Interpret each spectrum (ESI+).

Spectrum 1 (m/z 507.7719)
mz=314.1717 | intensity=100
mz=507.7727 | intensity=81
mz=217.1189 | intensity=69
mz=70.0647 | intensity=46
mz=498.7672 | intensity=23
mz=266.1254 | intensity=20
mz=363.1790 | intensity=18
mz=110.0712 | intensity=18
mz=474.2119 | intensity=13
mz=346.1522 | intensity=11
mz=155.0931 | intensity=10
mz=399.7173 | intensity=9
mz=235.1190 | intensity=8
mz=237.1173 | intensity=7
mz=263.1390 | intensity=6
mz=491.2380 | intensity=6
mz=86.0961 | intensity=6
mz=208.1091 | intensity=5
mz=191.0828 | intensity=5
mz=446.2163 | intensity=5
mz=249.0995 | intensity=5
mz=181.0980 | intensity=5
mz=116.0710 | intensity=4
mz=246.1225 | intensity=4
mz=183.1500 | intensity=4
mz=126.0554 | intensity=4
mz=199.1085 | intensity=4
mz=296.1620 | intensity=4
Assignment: Small ions: 155.0931 C6H11N4O+, 110.0712 C5H8N3+, 86.0961 C5H12N+, 70.0647 C4H8N+. No formula scored well. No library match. Retention 3.0 min.

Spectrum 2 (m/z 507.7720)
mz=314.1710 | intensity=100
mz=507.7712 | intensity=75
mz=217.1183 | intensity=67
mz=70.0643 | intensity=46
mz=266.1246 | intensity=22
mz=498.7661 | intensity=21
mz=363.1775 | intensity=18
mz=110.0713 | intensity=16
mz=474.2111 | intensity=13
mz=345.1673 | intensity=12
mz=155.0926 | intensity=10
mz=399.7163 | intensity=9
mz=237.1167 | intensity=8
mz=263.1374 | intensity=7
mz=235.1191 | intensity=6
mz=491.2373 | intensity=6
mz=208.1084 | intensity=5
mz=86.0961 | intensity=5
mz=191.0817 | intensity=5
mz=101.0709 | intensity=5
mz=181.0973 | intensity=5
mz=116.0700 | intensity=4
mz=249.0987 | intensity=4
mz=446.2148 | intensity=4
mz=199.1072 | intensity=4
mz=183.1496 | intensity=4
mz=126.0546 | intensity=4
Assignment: Small ions: 155.0926 C6H11N4O+, 110.0713 C5H8N3+, 86.0961 C5H12N+. No formula scored well. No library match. Retention 3.0 min.

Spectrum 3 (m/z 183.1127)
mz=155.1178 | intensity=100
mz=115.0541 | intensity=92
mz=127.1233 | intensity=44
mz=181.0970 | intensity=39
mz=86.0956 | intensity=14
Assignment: Ion C9H15N2O2+, likely [M+H]+ of C9H14N2O2; structure open. Likely class: Carboxylic acids and derivatives. Retention 3.0 min.
Fragment ions: m/z 86.0956 C5H12N+ (loss of C4H3NO2) | m/z 127.1233 C7H15N2+ (loss of C2O2) | m/z 155.1178 C8H15N2O+ (loss of CO)

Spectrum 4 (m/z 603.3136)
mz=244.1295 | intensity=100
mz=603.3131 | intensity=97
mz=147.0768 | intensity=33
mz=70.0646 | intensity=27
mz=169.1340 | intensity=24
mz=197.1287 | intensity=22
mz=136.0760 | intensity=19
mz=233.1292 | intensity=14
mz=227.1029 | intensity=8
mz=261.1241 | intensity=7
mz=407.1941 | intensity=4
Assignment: Likely CC(C)C(N)C(=O)N1CCCC1C(=O)NC(Cc1ccc(O)cc1)C(=O)N1CCCC1C(=O)NC(CCC(N)=O)C(=O)O or a close isomer (C29H42N6O8, [M+H]+). Likely class: Polypeptides. Retention 2.8 min.
Fragment ions: m/z 70.0646 C4H8N+ | m/z 136.0760 C8H10NO+ | m/z 147.0768 C5H11N2O3+ | m/z 169.1340 C9H17N2O+ | m/z 197.1287 C10H17N2O2+ | m/z 227.1029 C10H15N2O4+ | m/z 233.1292 C13H17N2O2+ | m/z 244.1295 C10H18N3O4+ | m/z 261.1241 C14H17N2O3+ | m/z 603.3131 precursor
Chance of each structure for C29H42N6O8 [M+H]+: CC(C)C(N)C(=O)N1CCCC1C(=O)NC(Cc1ccc(O)cc1)C(=O)N1CCCC1C(=O)NC(CCC(N)=O)C(=O)O (79%) | other (21%)

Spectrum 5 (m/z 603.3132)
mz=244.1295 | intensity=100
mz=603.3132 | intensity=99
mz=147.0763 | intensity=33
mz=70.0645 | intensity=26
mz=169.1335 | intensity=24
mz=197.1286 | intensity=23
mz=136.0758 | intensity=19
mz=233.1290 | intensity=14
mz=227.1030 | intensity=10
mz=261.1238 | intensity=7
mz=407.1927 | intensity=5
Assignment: Likely CC(C)C(N)C(=O)N1CCCC1C(=O)NC(Cc1ccc(O)cc1)C(=O)N1CCCC1C(=O)NC(CCC(N)=O)C(=O)O or a close isomer (C29H42N6O8, [M+H]+). Likely class: Polypeptides. Retention 2.9 min.
Fragment ions: m/z 70.0645 C4H8N+ | m/z 136.0758 C8H10NO+ | m/z 147.0763 C5H11N2O3+ | m/z 169.1335 C9H17N2O+ | m/z 197.1286 C10H17N2O2+ | m/z 227.1030 C10H15N2O4+ | m/z 233.1290 C13H17N2O2+ | m/z 244.1295 C10H18N3O4+ | m/z 261.1238 C14H17N2O3+ | m/z 407.1927 C19H27N4O6+ | m/z 603.3132 precursor
Chance of each structure for C29H42N6O8 [M+H]+: CC(C)C(N)C(=O)N1CCCC1C(=O)NC(Cc1ccc(O)cc1)C(=O)N1CCCC1C(=O)NC(CCC(N)=O)C(=O)O (79%) | other (21%)

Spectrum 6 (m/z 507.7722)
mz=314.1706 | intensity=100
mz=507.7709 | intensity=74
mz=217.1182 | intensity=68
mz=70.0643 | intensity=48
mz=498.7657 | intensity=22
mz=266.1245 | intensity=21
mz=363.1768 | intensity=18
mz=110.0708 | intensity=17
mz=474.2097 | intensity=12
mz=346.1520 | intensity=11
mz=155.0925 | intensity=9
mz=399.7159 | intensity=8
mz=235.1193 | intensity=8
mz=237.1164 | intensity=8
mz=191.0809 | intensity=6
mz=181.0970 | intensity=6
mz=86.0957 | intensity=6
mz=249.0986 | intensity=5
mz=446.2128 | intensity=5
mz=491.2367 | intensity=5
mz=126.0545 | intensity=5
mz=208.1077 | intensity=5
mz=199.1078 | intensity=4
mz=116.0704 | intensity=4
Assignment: Small ions: 155.0925 C6H11N4O+, 126.0545 C6H8NO2+. No formula scored well. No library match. Retention 2.8 min.

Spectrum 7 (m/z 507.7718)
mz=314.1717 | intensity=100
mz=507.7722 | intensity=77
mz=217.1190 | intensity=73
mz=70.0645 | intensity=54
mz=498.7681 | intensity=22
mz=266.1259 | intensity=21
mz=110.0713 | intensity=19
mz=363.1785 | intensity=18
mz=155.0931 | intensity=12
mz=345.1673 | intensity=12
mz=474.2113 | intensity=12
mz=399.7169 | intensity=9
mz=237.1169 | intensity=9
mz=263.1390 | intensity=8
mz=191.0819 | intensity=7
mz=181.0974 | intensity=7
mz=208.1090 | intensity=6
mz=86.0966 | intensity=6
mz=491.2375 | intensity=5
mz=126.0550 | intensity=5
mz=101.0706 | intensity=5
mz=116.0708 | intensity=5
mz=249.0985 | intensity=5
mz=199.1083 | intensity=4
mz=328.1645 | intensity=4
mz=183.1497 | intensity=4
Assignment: Small ions: 155.0931 C6H11N4O+, 126.0550 C6H8NO2+, 110.0713 C5H8N3+, 101.0706 C4H9N2O+, 86.0966 C5H12N+. No formula scored well. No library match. Retention 3.0 min.

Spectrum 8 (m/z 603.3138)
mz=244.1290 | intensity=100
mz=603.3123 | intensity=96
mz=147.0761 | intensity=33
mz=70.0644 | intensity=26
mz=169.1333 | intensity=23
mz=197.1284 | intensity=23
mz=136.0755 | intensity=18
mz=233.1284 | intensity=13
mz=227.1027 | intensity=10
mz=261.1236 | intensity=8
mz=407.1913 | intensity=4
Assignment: Likely CC(C)C(N)C(=O)N1CCCC1C(=O)NC(Cc1ccc(O)cc1)C(=O)N1CCCC1C(=O)NC(CCC(N)=O)C(=O)O or a close isomer (C29H42N6O8, [M+H]+). Likely class: Polypeptides. Retention 2.9 min.
Fragment ions: m/z 70.0644 C4H8N+ | m/z 136.0755 C8H10NO+ | m/z 147.0761 C5H11N2O3+ | m/z 169.1333 C9H17N2O+ | m/z 197.1284 C10H17N2O2+ | m/z 227.1027 C10H15N2O4+ | m/z 233.1284 C13H17N2O2+ | m/z 244.1290 C10H18N3O4+ | m/z 261.1236 C14H17N2O3+ | m/z 603.3123 precursor
Chance of each structure for C29H42N6O8 [M+H]+: CC(C)C(N)C(=O)N1CCCC1C(=O)NC(Cc1ccc(O)cc1)C(=O)N1CCCC1C(=O)NC(CCC(N)=O)C(=O)O (79%) | other (21%)

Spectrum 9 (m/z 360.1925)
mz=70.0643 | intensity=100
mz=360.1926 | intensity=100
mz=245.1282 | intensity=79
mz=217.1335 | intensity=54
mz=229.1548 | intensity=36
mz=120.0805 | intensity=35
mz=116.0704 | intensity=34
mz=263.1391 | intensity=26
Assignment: Small ions: 120.0805 C8H10N+, 116.0704 C5H10NO2+. No formula scored well. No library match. Retention 2.6 min.

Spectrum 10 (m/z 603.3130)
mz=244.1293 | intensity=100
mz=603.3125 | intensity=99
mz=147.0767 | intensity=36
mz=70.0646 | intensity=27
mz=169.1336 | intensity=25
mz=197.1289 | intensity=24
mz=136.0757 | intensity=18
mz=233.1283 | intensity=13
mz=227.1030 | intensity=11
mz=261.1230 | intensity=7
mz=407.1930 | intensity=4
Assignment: Likely CC(C)C(N)C(=O)N1CCCC1C(=O)NC(Cc1ccc(O)cc1)C(=O)N1CCCC1C(=O)NC(CCC(N)=O)C(=O)O or a close isomer (C29H42N6O8, [M+H]+). Likely class: Polypeptides. Retention 2.8 min.
Fragment ions: m/z 70.0646 C4H8N+ | m/z 136.0757 C8H10NO+ | m/z 147.0767 C5H11N2O3+ | m/z 169.1336 C9H17N2O+ | m/z 197.1289 C10H17N2O2+ | m/z 227.1030 C10H15N2O4+ | m/z 233.1283 C13H17N2O2+ | m/z 244.1293 C10H18N3O4+ | m/z 261.1230 C14H17N2O3+ | m/z 407.1930 C19H27N4O6+ | m/z 603.3125 precursor
Chance of each structure for C29H42N6O8 [M+H]+: CC(C)C(N)C(=O)N1CCCC1C(=O)NC(Cc1ccc(O)cc1)C(=O)N1CCCC1C(=O)NC(CCC(N)=O)C(=O)O (79%) | other (21%)

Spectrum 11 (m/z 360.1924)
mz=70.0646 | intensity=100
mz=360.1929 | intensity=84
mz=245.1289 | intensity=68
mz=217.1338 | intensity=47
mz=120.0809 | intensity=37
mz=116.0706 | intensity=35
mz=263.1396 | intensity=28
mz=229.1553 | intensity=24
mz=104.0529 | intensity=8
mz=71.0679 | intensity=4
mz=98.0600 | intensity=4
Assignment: Small ions: 120.0809 C8H10N+, 116.0706 C5H10NO2+. No formula scored well. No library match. Retention 2.9 min.

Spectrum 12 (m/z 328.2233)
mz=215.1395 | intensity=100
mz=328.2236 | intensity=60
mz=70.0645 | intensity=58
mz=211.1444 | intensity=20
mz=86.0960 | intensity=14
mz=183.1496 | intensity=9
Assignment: [M+H]+ of C16H29N3O4; a weak lead is CCC(C)C(NC(=O)C1CCCN1C(=O)C(N)C(C)C)C(=O)O or something close to it. Retention 2.9 min.
Fragment ions: m/z 70.0645 C4H8N+ | m/z 86.0960 C5H12N+ | m/z 183.1496 C10H19N2O+ | m/z 211.1444 C11H19N2O2+ | m/z 215.1395 C10H19N2O3+ | m/z 328.2236 precursor
Chance of each structure for C16H29N3O4 [M+H]+: Ile-Pro-Val, CCC(C)C(N)C(=O)N1CCCC1C(=O)NC(C(=O)O)C(C)C (28%) | Leu-Pro-Val, CC(C)CC(N)C(=O)N1CCCC1C(=O)NC(C(=O)O)C(C)C (10%) | CCC(C)C(NC(=O)C1CCCN1C(=O)C(N)C(C)C)C(=O)O (3%) | other (59%)

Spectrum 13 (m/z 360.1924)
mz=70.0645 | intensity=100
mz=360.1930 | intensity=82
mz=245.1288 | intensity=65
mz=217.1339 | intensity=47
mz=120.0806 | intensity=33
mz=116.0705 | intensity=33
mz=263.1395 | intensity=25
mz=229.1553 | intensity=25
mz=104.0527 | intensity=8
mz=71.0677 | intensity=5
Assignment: Small ions: 120.0806 C8H10N+, 116.0705 C5H10NO2+. No formula scored well. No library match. Retention 2.8 min.

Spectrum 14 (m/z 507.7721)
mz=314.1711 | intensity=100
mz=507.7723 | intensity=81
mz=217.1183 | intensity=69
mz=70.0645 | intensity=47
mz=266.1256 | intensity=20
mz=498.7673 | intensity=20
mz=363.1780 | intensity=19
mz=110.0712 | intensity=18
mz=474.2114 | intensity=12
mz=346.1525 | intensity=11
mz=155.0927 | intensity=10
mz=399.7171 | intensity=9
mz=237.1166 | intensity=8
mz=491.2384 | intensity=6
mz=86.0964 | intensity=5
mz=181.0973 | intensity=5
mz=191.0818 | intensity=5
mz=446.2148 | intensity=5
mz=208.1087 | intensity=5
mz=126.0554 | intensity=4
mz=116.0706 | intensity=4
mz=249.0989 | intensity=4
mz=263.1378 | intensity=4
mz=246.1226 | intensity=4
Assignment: Small ions: 155.0927 C6H11N4O+, 110.0712 C5H8N3+, 86.0964 C5H12N+. No formula scored well. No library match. Retention 2.8 min.

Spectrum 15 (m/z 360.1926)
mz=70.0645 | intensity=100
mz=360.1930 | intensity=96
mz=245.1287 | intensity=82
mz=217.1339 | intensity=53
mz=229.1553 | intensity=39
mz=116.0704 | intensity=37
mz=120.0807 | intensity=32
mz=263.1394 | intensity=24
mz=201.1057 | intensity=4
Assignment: Small ions: 120.0807 C8H10N+, 116.0704 C5H10NO2+. No formula scored well. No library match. Retention 2.6 min.

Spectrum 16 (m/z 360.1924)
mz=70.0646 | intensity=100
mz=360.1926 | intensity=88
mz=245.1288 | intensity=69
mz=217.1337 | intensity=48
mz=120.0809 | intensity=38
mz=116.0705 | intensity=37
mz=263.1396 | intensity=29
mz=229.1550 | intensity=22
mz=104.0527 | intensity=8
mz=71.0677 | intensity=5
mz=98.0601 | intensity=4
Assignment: Small ions: 120.0809 C8H10N+, 116.0705 C5H10NO2+. No formula scored well. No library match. Retention 2.9 min.

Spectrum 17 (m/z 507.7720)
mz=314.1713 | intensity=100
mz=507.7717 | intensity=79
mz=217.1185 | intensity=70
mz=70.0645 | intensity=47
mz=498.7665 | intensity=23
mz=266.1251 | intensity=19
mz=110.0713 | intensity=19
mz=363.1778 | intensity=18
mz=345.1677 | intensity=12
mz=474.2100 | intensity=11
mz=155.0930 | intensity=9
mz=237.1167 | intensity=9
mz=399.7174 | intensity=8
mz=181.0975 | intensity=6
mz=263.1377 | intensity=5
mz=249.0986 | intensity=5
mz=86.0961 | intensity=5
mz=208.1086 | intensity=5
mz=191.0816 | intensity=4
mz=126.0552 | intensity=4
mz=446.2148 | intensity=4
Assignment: Small ions: 155.0930 C6H11N4O+, 110.0713 C5H8N3+. No formula scored well. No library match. Retention 2.7 min.

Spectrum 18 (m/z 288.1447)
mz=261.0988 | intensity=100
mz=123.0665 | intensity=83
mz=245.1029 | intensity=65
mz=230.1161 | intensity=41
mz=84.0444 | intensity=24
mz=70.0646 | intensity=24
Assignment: Small ions: 123.0665 C5H7N4+, 84.0444 C4H6NO+. No formula scored well. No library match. Retention 2.8 min.

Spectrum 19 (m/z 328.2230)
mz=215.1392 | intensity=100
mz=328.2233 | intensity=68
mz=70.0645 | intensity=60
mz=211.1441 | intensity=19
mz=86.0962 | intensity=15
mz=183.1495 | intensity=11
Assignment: [M+H]+ of C16H29N3O4; a weak lead is CCC(C)C(NC(=O)C1CCCN1C(=O)C(N)C(C)C)C(=O)O or something close to it. Retention 2.9 min.
Fragment ions: m/z 70.0645 C4H8N+ | m/z 86.0962 C5H12N+ | m/z 183.1495 C10H19N2O+ | m/z 211.1441 C11H19N2O2+ | m/z 215.1392 C10H19N2O3+ | m/z 328.2233 precursor
Chance of each structure for C16H29N3O4 [M+H]+: Ile-Pro-Val, CCC(C)C(N)C(=O)N1CCCC1C(=O)NC(C(=O)O)C(C)C (28%) | Leu-Pro-Val, CC(C)CC(N)C(=O)N1CCCC1C(=O)NC(C(=O)O)C(C)C (10%) | CCC(C)C(NC(=O)C1CCCN1C(=O)C(N)C(C)C)C(=O)O (3%) | other (59%)

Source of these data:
Source: Burkholderia thailandensis
Acquired on: impact II
Preparation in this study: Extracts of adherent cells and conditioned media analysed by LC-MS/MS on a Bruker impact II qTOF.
Material: bacterial culture extract
Strain: E264
Project: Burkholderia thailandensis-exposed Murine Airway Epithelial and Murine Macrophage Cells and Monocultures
